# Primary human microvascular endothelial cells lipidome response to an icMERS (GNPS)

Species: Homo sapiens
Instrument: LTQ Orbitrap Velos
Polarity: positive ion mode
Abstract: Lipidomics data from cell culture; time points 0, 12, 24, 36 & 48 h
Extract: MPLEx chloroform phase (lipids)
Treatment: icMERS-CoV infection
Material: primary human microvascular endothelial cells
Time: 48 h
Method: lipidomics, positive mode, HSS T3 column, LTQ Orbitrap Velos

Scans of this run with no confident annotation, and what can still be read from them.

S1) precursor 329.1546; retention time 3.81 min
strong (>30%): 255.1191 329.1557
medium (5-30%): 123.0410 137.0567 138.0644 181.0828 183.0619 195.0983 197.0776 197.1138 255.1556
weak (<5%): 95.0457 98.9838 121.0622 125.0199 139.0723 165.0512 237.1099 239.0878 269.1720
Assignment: Tentative composition C14H26NaO7+. This ion alone may not settle the call. Estimated probability 0.68.
Peaks: 329.1557 C14H26NaO7+ precursor; 255.1556 C12H24NaO4+ loss of C2H2O3; 255.1191 C11H20NaO5+ loss of C3H6O2; 239.0878 C10H16NaO5+ loss of C4H10O2; 197.1138 C9H18NaO3+; 197.0776 C8H14NaO4+; 195.0983 C9H16NaO3+; 183.0619 C7H12NaO4+; 181.0828 C8H14NaO3+; 165.0512 C7H10NaO3+; 139.0723 C6H12NaO2+; 137.0567 C6H10NaO2+; 125.0199 C4H6NaO3+; 123.0410 C5H8NaO2+

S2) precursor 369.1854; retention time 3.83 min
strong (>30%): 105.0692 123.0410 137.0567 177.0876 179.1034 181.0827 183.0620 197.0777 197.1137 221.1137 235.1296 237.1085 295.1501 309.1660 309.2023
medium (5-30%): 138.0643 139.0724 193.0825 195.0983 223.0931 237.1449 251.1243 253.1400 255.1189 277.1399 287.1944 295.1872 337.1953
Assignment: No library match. No confident formula. Neutral losses: C2H4O2 to 309.1660, C5H8O4 to 237.1449. Fragments with one fitting formula: 105.0692 C8H9+.

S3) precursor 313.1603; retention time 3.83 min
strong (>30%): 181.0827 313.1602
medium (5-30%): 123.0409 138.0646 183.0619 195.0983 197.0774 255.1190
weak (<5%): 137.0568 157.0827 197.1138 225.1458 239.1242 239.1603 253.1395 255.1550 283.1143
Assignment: C14H26NaO6+; most likely C14H26O6 as [M+Na]+. No structure assigned. Estimated probability 0.86.
Peaks: 313.1602 C14H26NaO6+ precursor; 255.1190 C11H20NaO5+ loss of C3H6O; 253.1395 C12H22NaO4+ loss of C2H4O2; 239.1242 C11H20NaO4+ loss of C3H6O2; 197.0774 C8H14NaO4+; 195.0983 C9H16NaO3+; 183.0619 C7H12NaO4+; 181.0827 C8H14NaO3+; 137.0568 C6H10NaO2+; 123.0409 C5H8NaO2+

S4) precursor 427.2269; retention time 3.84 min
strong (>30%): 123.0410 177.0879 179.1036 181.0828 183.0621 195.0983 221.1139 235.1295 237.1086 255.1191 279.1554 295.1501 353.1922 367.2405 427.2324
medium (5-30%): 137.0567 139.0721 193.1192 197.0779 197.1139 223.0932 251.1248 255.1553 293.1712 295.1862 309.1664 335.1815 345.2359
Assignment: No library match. Ranked ion formulas (unconfirmed): C20H36NaO8+, score 0.20. Neutral losses: C5H8O4 to 295.1862.

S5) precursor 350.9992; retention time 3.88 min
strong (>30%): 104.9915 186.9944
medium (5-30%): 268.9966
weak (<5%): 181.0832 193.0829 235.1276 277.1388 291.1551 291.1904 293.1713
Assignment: Reads as salt cluster ion (C8H12O8Na5+). Estimated probability 0.97.

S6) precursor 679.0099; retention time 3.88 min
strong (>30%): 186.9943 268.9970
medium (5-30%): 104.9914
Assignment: Reads as inorganic or metal-containing ion. This scan alone may not settle the call. Estimated probability 0.78.

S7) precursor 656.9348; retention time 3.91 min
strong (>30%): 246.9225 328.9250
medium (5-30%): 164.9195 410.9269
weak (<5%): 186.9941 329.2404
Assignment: Reads as inorganic or metal-containing ion. Estimated probability 0.80.

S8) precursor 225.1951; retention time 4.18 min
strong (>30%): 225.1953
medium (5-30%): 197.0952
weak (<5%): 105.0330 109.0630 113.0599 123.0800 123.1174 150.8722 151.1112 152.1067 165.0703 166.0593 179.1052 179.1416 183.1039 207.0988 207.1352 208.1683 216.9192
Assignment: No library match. No confident formula. Neutral losses: NH3 to 208.1683. Fragments with one fitting formula: 152.1067 C9H14NO+, 151.1112 C10H15O+, 123.0800 C8H11O+.

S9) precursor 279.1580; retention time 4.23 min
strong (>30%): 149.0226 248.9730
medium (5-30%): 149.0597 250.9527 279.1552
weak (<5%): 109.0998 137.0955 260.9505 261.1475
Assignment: Tentative composition C16H23O4+.

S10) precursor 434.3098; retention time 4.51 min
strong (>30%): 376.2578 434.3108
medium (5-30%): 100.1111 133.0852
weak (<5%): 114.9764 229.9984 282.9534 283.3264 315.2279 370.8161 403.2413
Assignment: Tentative composition C23H40N5O3+. Estimated probability 0.51.
Peaks: 434.3108 C23H40N5O3+ precursor; 376.2578 C21H34N3O3+ loss of C2H6N2; 100.1111 C6H14N+

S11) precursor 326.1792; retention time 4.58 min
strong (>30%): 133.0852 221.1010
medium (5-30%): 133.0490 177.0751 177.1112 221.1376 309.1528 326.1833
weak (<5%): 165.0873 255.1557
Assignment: [M+NH4]+ of C13H24O8; a weak lead is 1,3,6,9,12,15,18-heptaoxacycloicosan-2-one, O=C1OCCOCCOCCOCCOCCOCCO1 or something close to it. Estimated probability 0.51.
Peaks: 309.1528 C13H25O8+ loss of NH3; 221.1376 C10H21O5+; 221.1010 C9H17O6+; 177.1112 C8H17O4+; 177.0751 C7H13O5+; 133.0852 C6H13O3+; 133.0490 C5H9O4+
Chance of each structure for C13H24O8 [M+NH4]+: 1,3,6,9,12,15,18-heptaoxacycloicosan-2-one, O=C1OCCOCCOCCOCCOCCOCCO1 41%; 1,4,7,10,13,16-hexaoxacyclooctadecane-2-carboxylic acid, O=C(O)C1COCCOCCOCCOCCOCCO1 5%; none of these 54%

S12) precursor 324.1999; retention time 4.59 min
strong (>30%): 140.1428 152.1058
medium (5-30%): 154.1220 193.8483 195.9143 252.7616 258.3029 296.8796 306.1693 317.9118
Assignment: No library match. Ranked ion formulas (unconfirmed): C14H30NO7+, score 0.33. Fragments with one fitting formula: 154.1220 C9H16NO+, 140.1428 C9H18N+.

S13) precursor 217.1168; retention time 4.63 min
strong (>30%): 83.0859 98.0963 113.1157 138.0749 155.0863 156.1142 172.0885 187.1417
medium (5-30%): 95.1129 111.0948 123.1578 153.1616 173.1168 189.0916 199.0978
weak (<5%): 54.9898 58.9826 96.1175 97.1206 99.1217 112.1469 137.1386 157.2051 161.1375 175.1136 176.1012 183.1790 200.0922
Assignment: C9H17N2O4+; most likely C9H16N2O4 as [M+H]+. No structure assigned.

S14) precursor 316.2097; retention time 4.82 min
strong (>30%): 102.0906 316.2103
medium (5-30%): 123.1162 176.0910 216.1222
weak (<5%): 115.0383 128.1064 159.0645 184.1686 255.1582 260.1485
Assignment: [M+H]+ of C16H29NO5; a weak lead is COC(=O)CCC(=O)OCCN1C(C)(C)CC(O)CC1(C)C or something close to it. Likely class: Fatty Acyls. Estimated probability 0.52.
Peaks: 316.2103 C16H30NO5+ precursor; 216.1222 C10H18NO4+; 184.1686 C11H22NO+; 176.0910 C7H14NO4+; 159.0645 C7H11O4+; 123.1162 C9H15+; 102.0906 C5H12NO+
Chance of each structure for C16H29NO5 [M+H]+: COC(=O)CCC(=O)OCCN1C(C)(C)CC(O)CC1(C)C 44%; C=C(CC(=O)OC)OOCCN1C(C)(C)CC(O)CC1(C)C 7%; COC(=O)CCC(=O)OCCN1C(C)(C)CCC(O)C1(C)C 5%; none of these 44%

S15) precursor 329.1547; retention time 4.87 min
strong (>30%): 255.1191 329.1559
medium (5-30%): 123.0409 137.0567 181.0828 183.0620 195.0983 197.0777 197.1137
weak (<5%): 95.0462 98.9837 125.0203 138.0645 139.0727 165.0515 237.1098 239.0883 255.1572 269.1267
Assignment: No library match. Ranked ion formulas (unconfirmed): C14H26NaO7+, score 0.14. Neutral losses: C5H8O4 to 197.1137.

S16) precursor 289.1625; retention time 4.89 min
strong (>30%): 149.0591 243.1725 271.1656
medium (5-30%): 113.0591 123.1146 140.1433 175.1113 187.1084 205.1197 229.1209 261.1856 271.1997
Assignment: Tentative composition C14H25O6+. This ion alone may not settle the call.

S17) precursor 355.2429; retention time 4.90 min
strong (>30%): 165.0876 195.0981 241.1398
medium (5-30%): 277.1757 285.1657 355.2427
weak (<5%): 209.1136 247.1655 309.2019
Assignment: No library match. Ranked ion formulas (unconfirmed): C18H36NaO5+, score 0.17.

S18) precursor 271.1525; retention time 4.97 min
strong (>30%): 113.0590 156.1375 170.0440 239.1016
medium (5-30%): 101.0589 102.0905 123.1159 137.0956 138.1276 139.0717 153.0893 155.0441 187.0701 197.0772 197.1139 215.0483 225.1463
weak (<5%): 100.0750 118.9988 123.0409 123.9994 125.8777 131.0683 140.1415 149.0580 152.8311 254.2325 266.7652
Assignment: Ion formula C14H23O5+; adduct and structure open. This scan alone may not settle the call.

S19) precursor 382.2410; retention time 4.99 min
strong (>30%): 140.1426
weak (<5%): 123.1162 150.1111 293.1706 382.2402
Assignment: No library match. Ranked ion formulas (unconfirmed): C17H36NO8+, score 0.65. Fragments with one fitting formula: 140.1426 C9H18N+.
